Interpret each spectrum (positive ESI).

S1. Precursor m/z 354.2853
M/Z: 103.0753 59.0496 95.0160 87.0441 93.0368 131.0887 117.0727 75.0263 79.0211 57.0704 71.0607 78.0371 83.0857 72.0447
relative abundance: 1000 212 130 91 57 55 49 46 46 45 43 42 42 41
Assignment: No annotation. Retention time: 10.8 min.

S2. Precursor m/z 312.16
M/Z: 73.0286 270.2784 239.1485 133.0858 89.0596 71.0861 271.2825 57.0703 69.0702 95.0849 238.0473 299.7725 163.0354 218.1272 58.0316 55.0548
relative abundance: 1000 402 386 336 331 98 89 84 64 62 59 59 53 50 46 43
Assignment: No confident match or formula. Retention time: 10.8 min.

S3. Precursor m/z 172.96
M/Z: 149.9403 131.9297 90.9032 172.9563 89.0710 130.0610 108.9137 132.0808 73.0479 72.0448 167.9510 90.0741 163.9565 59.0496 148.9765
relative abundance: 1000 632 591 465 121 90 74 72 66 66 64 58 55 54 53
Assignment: Likely inorganic or metal-containing ion. A better scan would help confirm this. Retention time: 10.8 min.

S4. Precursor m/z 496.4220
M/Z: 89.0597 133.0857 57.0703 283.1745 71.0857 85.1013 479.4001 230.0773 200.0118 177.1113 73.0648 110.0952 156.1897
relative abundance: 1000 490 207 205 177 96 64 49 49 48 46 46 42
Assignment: Not annotated. Retention time: 10.8 min.

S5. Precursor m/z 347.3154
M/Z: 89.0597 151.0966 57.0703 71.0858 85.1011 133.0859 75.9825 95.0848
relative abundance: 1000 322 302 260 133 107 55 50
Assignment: No confident match or formula. Retention time: 10.8 min.

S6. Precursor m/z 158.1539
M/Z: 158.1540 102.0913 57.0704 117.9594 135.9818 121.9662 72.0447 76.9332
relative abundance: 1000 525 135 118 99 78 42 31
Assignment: Unknown. Retention time: 10.8 min.

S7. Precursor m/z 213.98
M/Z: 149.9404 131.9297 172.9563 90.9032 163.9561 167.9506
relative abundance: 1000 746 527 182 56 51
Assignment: Likely inorganic or metal-containing ion. Retention time: 10.9 min.

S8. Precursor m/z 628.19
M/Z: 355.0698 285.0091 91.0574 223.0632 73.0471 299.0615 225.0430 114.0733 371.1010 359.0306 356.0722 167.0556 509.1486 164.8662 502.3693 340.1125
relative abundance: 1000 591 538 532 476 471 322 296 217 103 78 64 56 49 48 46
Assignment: Likely siloxane background ion. Retention time: 10.9 min.

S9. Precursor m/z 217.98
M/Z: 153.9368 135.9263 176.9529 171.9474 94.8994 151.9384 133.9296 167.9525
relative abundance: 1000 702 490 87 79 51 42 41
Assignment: Likely inorganic or metal-containing ion. Retention time: 10.9 min.

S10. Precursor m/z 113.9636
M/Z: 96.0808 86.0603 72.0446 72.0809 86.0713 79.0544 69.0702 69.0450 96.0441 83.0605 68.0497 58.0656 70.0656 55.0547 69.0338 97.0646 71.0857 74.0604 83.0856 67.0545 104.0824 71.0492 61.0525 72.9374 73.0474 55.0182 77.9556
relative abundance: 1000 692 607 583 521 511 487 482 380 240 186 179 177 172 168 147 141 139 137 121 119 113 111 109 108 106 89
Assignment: Unassigned. Retention time: 10.9 min.

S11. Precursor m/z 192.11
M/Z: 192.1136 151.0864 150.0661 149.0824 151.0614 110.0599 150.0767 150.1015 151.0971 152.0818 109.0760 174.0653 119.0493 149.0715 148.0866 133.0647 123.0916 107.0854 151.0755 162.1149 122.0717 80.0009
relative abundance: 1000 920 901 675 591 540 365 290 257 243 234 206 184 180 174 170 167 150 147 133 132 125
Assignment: Unknown. Retention time: 10.9 min.

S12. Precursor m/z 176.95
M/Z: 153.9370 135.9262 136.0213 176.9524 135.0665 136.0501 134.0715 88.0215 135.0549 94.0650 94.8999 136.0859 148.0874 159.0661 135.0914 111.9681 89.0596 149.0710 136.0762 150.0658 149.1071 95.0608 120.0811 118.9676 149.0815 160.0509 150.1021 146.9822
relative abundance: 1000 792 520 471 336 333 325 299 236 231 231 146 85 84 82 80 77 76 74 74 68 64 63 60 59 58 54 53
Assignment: Unassigned. Retention time: 11.0 min.

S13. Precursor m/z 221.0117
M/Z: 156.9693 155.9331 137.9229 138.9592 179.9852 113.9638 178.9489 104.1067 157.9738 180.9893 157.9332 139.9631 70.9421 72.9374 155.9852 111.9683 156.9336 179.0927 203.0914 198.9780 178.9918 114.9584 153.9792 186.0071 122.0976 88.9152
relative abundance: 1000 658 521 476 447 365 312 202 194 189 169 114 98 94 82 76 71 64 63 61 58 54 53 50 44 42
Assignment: Likely inorganic or metal-containing ion. Retention time: 11.0 min.

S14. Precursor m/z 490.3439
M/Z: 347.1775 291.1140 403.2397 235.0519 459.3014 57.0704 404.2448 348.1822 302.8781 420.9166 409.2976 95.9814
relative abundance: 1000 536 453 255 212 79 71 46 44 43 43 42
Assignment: No annotation. Retention time: 11.0 min.

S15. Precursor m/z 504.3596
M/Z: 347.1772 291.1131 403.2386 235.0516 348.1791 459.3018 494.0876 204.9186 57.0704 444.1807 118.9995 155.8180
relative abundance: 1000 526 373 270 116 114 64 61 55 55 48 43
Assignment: No annotation. Retention time: 11.0 min.

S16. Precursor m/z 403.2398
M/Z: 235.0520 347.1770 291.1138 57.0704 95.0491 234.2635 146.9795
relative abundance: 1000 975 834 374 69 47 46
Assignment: Unknown. Retention time: 11.0 min.

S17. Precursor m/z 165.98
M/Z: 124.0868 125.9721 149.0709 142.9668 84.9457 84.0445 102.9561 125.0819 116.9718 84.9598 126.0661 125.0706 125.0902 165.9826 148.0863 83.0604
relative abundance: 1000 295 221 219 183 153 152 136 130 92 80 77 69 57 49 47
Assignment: Likely inorganic or metal-containing ion. A better scan would help confirm this. Retention time: 11.0 min.

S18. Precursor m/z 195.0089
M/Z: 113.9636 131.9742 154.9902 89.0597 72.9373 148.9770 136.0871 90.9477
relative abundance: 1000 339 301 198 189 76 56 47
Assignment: Likely inorganic or metal-containing ion. Retention time: 11.1 min.

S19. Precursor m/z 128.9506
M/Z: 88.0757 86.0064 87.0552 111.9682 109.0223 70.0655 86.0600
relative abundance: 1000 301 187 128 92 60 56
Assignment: Unassigned. Retention time: 11.1 min.

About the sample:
Mass spectrometer: Q Exactive
This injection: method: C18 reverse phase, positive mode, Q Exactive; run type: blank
Dataset: ONR Primary - plasma
Keywords: sleep, GNPS, plasma, metabolomics
MassIVE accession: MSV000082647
